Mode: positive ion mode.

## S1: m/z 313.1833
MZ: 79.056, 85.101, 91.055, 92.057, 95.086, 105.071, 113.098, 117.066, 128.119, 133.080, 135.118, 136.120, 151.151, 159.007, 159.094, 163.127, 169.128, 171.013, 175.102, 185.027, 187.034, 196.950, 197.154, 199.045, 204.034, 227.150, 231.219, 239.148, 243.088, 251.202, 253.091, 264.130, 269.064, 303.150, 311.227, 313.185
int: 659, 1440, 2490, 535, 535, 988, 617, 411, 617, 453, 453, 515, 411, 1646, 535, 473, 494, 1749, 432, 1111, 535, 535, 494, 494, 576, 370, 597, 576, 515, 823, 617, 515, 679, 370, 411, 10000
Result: Fragments with one fitting formula: 95.086 C7H11+, 91.055 C7H7+, 85.101 C6H13+. Commonly read as 91.055 (benzyl or tropylium), though other structures fit. RT = 319 s

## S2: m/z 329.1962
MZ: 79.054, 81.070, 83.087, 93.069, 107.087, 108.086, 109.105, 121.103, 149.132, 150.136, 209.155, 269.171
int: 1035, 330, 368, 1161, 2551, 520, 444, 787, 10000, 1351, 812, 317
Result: Likely formula C17H28O6 ([M+H]+, ion C17H29O6+). This scan alone may not settle the call. Confidence 0.78. RT = 320 s.
Peak formulas, by exact mass: m/z 79.054 C6H7+; m/z 93.069 C7H9+; m/z 149.132 C11H17+

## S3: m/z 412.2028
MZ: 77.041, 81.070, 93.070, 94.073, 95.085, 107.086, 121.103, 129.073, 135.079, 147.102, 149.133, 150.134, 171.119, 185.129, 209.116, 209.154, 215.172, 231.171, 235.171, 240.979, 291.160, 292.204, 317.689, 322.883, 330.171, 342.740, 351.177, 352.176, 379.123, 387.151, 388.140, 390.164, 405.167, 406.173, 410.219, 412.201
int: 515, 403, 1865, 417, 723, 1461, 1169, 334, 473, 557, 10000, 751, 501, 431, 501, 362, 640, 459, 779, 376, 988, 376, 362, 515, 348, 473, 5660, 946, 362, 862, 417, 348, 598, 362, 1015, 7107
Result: Best ion formula, uncertain: C19H32NaO8+. The selected precursor is its M+1 isotope peak. RT = 322 s

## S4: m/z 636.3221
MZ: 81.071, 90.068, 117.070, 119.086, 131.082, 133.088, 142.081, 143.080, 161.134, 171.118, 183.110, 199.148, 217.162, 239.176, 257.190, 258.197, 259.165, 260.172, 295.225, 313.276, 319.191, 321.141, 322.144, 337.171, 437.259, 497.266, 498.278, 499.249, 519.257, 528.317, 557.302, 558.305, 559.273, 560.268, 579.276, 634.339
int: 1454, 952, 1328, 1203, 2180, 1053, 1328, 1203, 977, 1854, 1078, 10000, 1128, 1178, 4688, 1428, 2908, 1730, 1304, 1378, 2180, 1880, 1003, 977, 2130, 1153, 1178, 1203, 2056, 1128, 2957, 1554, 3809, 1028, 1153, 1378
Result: Fragments with one fitting formula: 119.086 C9H11+, 117.070 C9H9+. RT = 322 s

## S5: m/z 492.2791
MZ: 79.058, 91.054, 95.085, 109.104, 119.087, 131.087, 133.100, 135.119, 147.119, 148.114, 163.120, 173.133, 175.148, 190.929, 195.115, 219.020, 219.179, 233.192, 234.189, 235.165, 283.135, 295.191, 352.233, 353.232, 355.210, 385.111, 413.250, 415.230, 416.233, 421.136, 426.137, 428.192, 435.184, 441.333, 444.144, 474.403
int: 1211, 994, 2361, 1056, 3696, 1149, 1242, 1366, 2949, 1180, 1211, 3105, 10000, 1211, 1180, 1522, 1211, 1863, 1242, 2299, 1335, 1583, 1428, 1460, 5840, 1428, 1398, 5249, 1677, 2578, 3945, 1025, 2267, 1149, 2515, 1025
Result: Ion formula C23H42NO10+; adduct and structure open. This scan alone may not settle the call. Much of the strong signal is not assigned to this ion. RT = 323 s

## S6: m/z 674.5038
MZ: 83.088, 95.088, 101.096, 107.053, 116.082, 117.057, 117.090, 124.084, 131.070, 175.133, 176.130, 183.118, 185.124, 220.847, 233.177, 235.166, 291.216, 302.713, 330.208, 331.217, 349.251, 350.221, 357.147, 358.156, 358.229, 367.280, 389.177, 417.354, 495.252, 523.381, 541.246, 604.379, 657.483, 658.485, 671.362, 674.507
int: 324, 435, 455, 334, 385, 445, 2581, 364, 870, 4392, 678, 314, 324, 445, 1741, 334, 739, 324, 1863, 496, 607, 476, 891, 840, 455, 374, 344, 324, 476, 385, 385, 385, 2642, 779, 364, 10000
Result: Best ion formula, uncertain: C33H72NO12+. This scan alone may not settle the call. Confidence 0.59. RT = 324 s.
Peak formulas, by exact mass: m/z 101.096 C6H13O+; m/z 117.090 C6H13O2+; m/z 131.070 C6H11O3+; m/z 175.133 C9H19O3+; m/z 233.177 C15H23NO+•; m/z 291.216 C15H31O5+; m/z 349.251 C25H33O+; m/z 350.221 C24H30O2+•; m/z 674.507 C33H72NO12+ precursor

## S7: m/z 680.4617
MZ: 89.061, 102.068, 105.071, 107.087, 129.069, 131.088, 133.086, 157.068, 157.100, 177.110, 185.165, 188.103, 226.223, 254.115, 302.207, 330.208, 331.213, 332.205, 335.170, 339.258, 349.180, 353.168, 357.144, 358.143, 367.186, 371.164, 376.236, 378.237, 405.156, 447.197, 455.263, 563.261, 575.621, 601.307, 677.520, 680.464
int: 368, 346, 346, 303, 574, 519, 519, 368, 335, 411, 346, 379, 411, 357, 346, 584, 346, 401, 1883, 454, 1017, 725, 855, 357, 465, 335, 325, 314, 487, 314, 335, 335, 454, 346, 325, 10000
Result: Fragments with one fitting formula: 157.100 C12H13+, 129.069 C10H9+. RT = 325 s

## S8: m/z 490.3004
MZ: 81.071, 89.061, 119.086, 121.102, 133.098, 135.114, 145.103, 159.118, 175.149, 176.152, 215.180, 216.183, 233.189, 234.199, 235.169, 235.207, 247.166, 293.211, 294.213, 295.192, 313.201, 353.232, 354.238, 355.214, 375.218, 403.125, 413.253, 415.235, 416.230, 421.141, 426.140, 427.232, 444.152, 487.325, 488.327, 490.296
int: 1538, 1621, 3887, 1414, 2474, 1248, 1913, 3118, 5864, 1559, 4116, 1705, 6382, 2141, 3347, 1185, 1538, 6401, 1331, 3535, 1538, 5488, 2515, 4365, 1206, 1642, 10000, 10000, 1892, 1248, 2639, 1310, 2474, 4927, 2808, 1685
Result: Best ion formula, uncertain: C24H44NO9+. This scan alone may not settle the call. Confidence 0.75. RT = 327 s.
Peak formulas, by exact mass: m/z 119.086 C9H11+; m/z 175.149 C13H19+; m/z 215.180 C16H23+; m/z 233.189 C16H25O+; m/z 234.199 C16H26O+•; m/z 235.169 C15H23O2+; m/z 293.211 C18H29O3+; m/z 295.192 C17H27O4+; m/z 313.201 C17H29O5+; m/z 353.232 C20H33O5+; m/z 355.214 C22H29NO3+•; m/z 375.218 C22H31O5+; m/z 413.253 C22H37O7+ loss of C2H7NO2; m/z 427.232 C22H35O8+ loss of C2H9NO; m/z 490.296 C24H44NO9+ precursor

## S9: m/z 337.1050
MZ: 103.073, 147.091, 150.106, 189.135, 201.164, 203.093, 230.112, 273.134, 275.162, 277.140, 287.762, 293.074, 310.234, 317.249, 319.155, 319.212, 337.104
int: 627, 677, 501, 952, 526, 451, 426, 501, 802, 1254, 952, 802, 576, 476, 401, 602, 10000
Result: Best ion formula, uncertain: C18H18NaO5+. This scan alone may not settle the call. RT = 329 s

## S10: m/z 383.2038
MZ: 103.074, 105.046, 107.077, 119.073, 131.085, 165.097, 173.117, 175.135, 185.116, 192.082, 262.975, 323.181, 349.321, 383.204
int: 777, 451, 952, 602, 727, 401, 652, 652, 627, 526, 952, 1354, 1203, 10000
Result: Best ion formula, uncertain: C18H32NaO7+. This scan alone may not settle the call. RT = 331 s

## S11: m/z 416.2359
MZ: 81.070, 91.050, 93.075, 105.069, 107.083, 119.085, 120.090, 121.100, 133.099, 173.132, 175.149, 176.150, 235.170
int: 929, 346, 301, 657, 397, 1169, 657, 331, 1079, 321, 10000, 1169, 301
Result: [M+H]+ of C23H33N3O2S; best candidate, uncertain: Cc1cc(C(C)(C)C)cc(C)c1CN1CCN(c2ccc(S(N)(=O)=O)cc2)CC1. Confidence 0.51. RT = 332 s.
Candidates for C23H33N3O2S [M+H]+, with the chance of each: Cc1cc(C(C)(C)C)cc(C)c1CN1CCN(c2ccc(S(N)(=O)=O)cc2)CC1: 0.51; other: 0.49
Peak formulas, by exact mass: m/z 81.070 C6H9+; m/z 105.069 C8H9+; m/z 119.085 C9H11+; m/z 175.149 C13H19+

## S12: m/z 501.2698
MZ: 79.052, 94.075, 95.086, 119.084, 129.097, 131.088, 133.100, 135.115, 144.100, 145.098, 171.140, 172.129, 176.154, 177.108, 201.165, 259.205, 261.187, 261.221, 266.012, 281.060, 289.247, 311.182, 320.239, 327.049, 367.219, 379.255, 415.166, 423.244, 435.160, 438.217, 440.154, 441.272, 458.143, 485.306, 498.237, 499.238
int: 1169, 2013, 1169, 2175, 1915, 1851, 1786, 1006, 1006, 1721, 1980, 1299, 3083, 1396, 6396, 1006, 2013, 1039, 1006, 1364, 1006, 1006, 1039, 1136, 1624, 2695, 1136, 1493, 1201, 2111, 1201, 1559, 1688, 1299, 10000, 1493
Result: Best ion formula, uncertain: C25H41O10+. This scan alone may not settle the call. Much of the strong signal is not assigned to this ion. RT = 335 s

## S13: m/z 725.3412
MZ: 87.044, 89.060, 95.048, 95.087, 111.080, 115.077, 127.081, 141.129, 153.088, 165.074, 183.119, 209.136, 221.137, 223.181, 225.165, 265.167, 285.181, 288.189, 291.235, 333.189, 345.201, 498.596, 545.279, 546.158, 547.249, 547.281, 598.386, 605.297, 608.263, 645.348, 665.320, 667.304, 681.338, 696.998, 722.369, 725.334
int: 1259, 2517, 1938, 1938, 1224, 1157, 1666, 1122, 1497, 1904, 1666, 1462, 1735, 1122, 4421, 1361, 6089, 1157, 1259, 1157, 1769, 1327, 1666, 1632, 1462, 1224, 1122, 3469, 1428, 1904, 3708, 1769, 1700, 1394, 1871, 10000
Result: Neutral losses: C2H4O2 to 665.320, C6H12O6 to 545.279. Fragments with one fitting formula: 89.060 C4H9O2+, 87.044 C4H7O2+. Commonly read as 89.060 (polyethylene glycol unit), though other structures fit. RT = 336 s

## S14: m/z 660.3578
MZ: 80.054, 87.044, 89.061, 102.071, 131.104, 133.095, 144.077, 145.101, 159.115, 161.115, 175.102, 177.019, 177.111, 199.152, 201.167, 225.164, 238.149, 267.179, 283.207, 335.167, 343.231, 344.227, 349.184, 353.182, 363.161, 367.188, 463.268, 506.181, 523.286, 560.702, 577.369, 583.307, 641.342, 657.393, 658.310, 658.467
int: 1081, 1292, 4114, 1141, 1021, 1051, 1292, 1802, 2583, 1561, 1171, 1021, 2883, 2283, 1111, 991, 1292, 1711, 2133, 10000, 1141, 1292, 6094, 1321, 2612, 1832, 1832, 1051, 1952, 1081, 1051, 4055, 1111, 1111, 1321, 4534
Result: Best ion formula, uncertain: C32H54NO13+. This ion alone may not settle the call. RT = 336 s

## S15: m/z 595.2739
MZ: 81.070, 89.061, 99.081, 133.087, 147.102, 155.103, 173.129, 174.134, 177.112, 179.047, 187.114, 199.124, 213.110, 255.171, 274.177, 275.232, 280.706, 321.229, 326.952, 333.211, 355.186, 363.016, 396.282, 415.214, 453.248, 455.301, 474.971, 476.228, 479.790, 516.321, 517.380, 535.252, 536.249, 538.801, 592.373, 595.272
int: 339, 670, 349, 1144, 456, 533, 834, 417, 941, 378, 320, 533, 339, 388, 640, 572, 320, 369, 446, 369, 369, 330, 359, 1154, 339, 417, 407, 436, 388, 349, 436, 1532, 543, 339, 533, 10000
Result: Best ion formula, uncertain: C28H44NaO12+. This scan alone may not settle the call. RT = 336 s

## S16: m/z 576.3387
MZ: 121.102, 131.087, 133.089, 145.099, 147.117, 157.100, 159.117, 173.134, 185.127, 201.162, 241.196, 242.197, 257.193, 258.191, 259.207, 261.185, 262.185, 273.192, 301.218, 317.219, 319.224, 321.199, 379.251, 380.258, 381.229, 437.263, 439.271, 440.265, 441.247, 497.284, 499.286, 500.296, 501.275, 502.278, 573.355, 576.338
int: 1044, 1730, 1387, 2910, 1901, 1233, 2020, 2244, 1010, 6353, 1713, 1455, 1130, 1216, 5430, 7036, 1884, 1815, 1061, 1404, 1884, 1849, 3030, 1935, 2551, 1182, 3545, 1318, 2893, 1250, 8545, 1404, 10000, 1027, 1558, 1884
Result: Best ion formula, uncertain: C28H50NO11+. This ion alone may not settle the call. Confidence 0.61. RT = 337 s.
Peak formulas, by exact mass: m/z 147.117 C11H15+; m/z 157.100 C12H13+; m/z 159.117 C12H15+; m/z 201.162 C15H21+; m/z 241.196 C18H25+; m/z 259.207 C18H27O+; m/z 261.185 C17H25O2+; m/z 379.251 C25H33NO2+•; m/z 380.258 C25H34NO2+; m/z 381.229 C21H33O6+; m/z 439.271 C27H37NO4+•; m/z 440.265 C23H38NO7+; m/z 441.247 C23H37O8+; m/z 500.296 C26H44O9+•; m/z 576.338 C28H50NO11+ precursor

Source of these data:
Sample origin: Homo sapiens
Mass spectrometer: maXis impact HD
Preparation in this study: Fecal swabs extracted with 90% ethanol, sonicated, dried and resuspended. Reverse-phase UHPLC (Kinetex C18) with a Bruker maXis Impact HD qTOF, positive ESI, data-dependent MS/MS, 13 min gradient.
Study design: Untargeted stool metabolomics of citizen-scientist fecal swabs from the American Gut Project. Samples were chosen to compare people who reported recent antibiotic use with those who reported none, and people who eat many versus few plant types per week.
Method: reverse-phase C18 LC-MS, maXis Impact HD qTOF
Extract: 90% ethanol-water
Material: stool (fecal swab)
Dataset: American Gut Phase 1 - Metabolomics
MassIVE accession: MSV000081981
